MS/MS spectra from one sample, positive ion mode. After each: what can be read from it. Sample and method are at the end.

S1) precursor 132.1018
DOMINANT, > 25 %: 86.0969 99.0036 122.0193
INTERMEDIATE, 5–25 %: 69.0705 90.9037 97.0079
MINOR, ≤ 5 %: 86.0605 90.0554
Likely formula C6H13NO2 ([M+H]+, ion C6H14NO2+). Some main peaks are unassigned, so the spectrum may be mixed. Retention time: 450 s.

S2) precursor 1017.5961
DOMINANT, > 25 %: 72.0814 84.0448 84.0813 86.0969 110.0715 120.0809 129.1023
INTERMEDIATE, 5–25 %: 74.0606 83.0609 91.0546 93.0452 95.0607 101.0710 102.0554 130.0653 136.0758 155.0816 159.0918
Small ions: 159.0918 C10H11N2+, 130.0653 C9H8N+, 120.0809 C8H10N+, 102.0554 C4H8NO2+, 101.0710 C4H9N2O+, 95.0607 C5H7N2+, 93.0452 C5H5N2+, 91.0546 C7H7+, 86.0969 C5H12N+, 84.0813 C5H10N+, 84.0448 C4H6NO+, 83.0609 C4H7N2+, 74.0606 C3H8NO+, 72.0814 C4H10N+. Commonly read as 120.0809 (phenylalanine immonium), 86.0969 (leucine or isoleucine immonium), 84.0813 (lysine or pipecolate immonium), though other structures fit. Retention time: 367 s.

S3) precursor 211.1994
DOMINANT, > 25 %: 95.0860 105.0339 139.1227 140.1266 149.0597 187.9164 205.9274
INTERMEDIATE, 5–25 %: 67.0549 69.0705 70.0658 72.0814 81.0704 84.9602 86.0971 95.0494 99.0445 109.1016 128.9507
Tentative composition C12H24N3+. The selected precursor is its M+1 isotope peak. Retention time: 388 s.

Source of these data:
Source: Golden Syrian hamster
MS platform: Q Exactive Plus
Material: gut
Health: infected with Leishmania donovani
Method: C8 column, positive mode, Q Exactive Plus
Treatment: no antibiotics
Dataset: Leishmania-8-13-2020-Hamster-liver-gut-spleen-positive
